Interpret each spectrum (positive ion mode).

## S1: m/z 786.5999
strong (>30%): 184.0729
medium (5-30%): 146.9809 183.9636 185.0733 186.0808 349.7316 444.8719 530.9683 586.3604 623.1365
Tentative composition C44H85NO8P+. Class: Glycerophospholipids. Estimated probability 0.83. Retention 6.8 min.
Peaks:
- 183.9636 C2H3NO7P+

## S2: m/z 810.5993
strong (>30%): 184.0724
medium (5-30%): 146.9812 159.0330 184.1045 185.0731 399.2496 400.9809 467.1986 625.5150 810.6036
Likely the lipid PC 38:4 (C46H84NO8P, [M+H]+). Estimated probability 0.75. Retention 7.1 min.

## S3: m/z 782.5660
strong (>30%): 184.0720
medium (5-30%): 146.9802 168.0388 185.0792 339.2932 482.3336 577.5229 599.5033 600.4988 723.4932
C44H81NO8P+; most likely C44H80NO8P as [M+H]+. No structure assigned. Class: Glycerophospholipids. Estimated probability 0.89. Retention 7.3 min.
Peaks:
- 723.4932 C41H72O8P+ (C3H9N lost)
- 600.4988 C38H66NO4+ (C6H15O4P lost)
- 599.5033 C39H67O4+ (C5H14NO4P lost)
- 185.0792 C9H13O4+

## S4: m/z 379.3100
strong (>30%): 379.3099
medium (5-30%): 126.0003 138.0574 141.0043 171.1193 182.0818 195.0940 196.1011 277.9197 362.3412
Tentative composition C24H40N2Na+. This scan alone may not settle the call. Retention 7.9 min.

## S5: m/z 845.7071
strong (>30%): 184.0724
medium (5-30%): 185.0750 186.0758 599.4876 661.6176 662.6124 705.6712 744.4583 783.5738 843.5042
A weak lead: PC O-40:2, C48H94NO7P, [M+NH4]+. Estimated probability 0.58. Retention 8.0 min.
Peaks:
- 661.6176 C42H81N2O3+ (C6H17O4P lost)

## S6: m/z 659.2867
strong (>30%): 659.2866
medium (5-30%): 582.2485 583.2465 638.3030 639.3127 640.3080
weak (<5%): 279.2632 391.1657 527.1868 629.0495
Formula: undetermined. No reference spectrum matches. Retention 8.7 min.

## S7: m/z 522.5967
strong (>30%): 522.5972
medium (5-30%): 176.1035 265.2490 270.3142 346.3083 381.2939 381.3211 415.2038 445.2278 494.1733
Tentative composition C36H76N+. Some main peaks are unassigned, so the spectrum may be mixed. Retention 9.2 min.

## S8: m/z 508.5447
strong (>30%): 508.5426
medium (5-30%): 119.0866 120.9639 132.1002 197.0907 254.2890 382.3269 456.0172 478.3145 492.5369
Tentative composition C34H70NO+. This scan alone may not settle the call. Retention 9.7 min.

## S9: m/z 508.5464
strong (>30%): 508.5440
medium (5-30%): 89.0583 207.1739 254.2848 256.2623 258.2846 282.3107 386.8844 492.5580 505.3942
Tentative composition C34H70NO+. This scan alone may not settle the call. Retention 9.7 min.

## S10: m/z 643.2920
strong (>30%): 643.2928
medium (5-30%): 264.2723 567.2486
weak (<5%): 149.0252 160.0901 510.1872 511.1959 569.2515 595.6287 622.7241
Composition C33H50NaO7P2+; not identified further. This ion alone may not settle the call. Retention 9.7 min.

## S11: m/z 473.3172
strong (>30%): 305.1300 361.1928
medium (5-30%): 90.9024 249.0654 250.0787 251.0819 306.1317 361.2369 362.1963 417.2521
C29H46O3P+; most likely C29H45O3P as [M+H]+. No structure assigned. Class: Benzene and substituted derivatives. This scan alone may not settle the call. Estimated probability 0.86. Retention 9.8 min.
Possible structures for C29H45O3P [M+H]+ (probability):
- 0.24 bis(2,4-ditert-butylphenyl) methyl phosphite, COP(Oc1ccc(C(C)(C)C)cc1C(C)(C)C)Oc1ccc(C(C)(C)C)cc1C(C)(C)C
- 0.07 CC(C)(C)c1ccc(OP(C)(=O)Oc2ccc(C(C)(C)C)cc2C(C)(C)C)c(C(C)(C)C)c1
- 0.03 Cc1cc(C(C)(C)C)c(OP(O)Oc2ccc(C(C)(C)C)cc2C(C)(C)C)c(C(C)(C)C)c1
- 0.66 other
Peaks:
- 417.2521 C25H38O3P+ (C4H8 lost)
- 361.1928 C21H30O3P+ (C8H16 lost)
- 305.1300 C17H22O3P+ (C12H24 lost)
- 251.0819 C13H16O3P+
- 249.0654 C13H14O3P+

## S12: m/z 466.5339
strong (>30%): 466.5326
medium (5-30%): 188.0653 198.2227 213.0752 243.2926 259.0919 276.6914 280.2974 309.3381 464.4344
Tentative composition C32H68N+. Retention 9.8 min.

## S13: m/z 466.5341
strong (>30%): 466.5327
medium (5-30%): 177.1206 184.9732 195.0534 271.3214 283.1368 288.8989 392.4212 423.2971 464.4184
Tentative composition C32H68N+. This scan alone may not settle the call. Retention 9.8 min.

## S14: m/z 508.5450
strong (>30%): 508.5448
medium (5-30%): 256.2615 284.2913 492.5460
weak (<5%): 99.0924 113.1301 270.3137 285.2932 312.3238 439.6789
Tentative composition C34H70NO+. Retention 10.0 min.

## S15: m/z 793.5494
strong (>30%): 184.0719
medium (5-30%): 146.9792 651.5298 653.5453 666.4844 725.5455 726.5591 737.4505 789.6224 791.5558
A weak lead: PC 36:7, C44H74NO8P, [M+NH4]+. Estimated probability 0.65. Retention 10.0 min.
Peaks:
- 666.4844 C38H69NO6P+ (C6H9NO2 lost)

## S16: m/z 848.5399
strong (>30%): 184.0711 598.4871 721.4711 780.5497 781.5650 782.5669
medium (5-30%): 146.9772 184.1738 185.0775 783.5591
Tentative composition C45H80NNaO10P+. This ion alone may not settle the call. Retention 10.0 min.

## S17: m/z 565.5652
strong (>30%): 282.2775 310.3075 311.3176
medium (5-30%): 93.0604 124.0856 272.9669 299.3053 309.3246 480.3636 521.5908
Composition C36H73N2O2+; not identified further. This scan alone may not settle the call. Retention 10.5 min.

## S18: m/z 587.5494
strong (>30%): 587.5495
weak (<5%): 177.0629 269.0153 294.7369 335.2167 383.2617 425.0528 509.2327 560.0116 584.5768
Tentative composition C36H72N2NaO2+. This ion alone may not settle the call. Retention 10.7 min.

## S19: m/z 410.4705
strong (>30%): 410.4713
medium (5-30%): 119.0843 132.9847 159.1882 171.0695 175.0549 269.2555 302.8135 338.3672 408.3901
Tentative composition C28H60N+. This scan alone may not settle the call. Retention 10.8 min.

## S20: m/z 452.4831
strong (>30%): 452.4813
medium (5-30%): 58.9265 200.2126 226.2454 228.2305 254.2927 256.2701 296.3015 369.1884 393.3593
Tentative composition C30H62NO+. This scan alone may not settle the call. Retention 11.1 min.

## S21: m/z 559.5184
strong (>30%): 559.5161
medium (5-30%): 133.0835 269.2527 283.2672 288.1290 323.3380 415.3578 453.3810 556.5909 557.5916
Tentative composition C34H68N2NaO2+. This ion alone may not settle the call. Retention 11.1 min.

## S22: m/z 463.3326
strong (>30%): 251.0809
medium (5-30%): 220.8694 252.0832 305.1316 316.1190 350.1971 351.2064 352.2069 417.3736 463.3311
Tentative composition C30H43N2O2+. Estimated probability 0.62. Retention 11.3 min.
Possible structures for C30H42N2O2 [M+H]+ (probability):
- 0.05 1,4-bis(octylamino)anthracene-9,10-dione, CCCCCCCCNc1ccc(NCCCCCCCC)c2c1C(=O)c1ccccc1C2=O
- 0.04 1-(2-ethylhexylamino)-4-(octylamino)anthracene-9,10-dione, CCCCCCCCNc1ccc(NCC(CC)CCCC)c2c1C(=O)c1ccccc1C2=O
- 0.04 1,4-bis(2-ethylhexylamino)anthracene-9,10-dione, CCCCC(CC)CNc1ccc(NCC(CC)CCCC)c2c1C(=O)c1ccccc1C2=O
- 0.87 other
Peaks:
- 463.3311 C30H43N2O2+ (precursor)
- 351.2064 C22H27N2O2+ (C8H16 lost)
- 251.0809 C15H11N2O2+

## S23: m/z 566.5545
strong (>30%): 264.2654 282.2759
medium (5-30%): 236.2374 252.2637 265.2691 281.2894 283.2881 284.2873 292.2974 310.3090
Likely the lipid Cer 36:1;O2 (C36H71NO3, [M+H]+). This scan alone may not settle the call. Estimated probability 0.70. Retention 11.3 min.
Peaks:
- 310.3090 C20H40NO+
- 292.2974 C20H38N+
- 282.2759 C18H36NO+
- 264.2654 C18H34N+
- 236.2374 C16H30N+

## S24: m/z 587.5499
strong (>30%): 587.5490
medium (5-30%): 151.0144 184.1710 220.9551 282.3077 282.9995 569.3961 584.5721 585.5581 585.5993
Composition C36H72N2NaO2+; not identified further. This ion alone may not settle the call. Some main peaks are unassigned, so the spectrum may be mixed. Retention 11.6 min.

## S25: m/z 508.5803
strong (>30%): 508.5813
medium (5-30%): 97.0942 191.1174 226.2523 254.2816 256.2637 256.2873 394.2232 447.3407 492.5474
Tentative composition C35H74N+. This scan alone may not settle the call. Retention 12.1 min.

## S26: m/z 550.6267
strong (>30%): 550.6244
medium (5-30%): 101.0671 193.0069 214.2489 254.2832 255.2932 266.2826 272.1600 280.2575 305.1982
Tentative composition C38H80N+. Retention 12.2 min.

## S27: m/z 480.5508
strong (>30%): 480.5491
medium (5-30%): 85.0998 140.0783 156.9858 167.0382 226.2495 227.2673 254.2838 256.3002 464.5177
Tentative composition C33H70N+. Retention 12.5 min.

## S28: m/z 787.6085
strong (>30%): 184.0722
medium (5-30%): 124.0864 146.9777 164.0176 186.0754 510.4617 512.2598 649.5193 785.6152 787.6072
Tentative composition C44H85NO8P+. What was isolated is the M+1 isotope of that ion. Estimated probability 0.78. Retention 12.5 min.

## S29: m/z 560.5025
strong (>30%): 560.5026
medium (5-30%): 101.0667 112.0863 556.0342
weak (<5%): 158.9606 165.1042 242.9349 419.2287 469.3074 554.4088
Composition C34H67NNaO3+; not identified further. This ion alone may not settle the call. Retention 12.7 min.

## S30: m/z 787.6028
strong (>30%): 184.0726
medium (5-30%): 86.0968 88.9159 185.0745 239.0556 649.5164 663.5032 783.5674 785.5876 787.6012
Tentative composition C43H84N2O8P+. Retention 12.8 min.
Peaks:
- 787.6012 C43H84N2O8P+ (precursor)
- 86.0968 C5H12N+

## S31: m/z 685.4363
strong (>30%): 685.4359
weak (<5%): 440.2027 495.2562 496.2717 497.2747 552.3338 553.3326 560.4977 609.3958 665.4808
Tentative composition C42H63NaO4P+. This ion alone may not settle the call. Retention 13.1 min.

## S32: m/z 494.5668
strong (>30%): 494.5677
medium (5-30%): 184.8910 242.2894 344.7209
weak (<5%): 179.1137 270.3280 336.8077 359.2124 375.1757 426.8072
Tentative composition C34H72N+. This scan alone may not settle the call. Retention 13.2 min.

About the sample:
Species named by the depositors: Homo sapiens
MS platform: maXis
Preparation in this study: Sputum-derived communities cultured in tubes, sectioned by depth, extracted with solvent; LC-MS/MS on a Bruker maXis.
Material: sputum culture section
Study: 3D WinCF Tubes
Keywords: cystic fibrosis
MassIVE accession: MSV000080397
